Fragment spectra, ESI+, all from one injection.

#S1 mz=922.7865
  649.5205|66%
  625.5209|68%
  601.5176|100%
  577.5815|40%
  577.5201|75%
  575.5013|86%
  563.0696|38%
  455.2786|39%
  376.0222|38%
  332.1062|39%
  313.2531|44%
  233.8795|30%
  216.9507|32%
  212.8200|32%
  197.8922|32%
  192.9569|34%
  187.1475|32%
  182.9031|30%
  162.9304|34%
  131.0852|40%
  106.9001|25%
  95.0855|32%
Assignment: The ion is C59H104NO6+. It comes off at 16.2 min.

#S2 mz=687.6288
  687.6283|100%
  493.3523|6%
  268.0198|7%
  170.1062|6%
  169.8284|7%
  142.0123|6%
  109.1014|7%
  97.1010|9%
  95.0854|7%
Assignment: Best ion formula, uncertain: C45H83O4+. It comes off at 16.4 min.

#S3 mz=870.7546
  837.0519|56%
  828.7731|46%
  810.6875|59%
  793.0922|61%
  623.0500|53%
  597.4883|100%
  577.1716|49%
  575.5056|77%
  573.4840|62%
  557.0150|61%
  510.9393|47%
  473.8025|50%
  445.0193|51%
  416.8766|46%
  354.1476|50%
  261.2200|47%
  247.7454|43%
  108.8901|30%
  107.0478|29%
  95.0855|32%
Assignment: The ion is C55H100NO6+. Much of the strong signal is not assigned to this ion. It comes off at 17.3 min.

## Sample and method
MS platform: Orbitrap Fusion Lumos
Run type: blank
Method: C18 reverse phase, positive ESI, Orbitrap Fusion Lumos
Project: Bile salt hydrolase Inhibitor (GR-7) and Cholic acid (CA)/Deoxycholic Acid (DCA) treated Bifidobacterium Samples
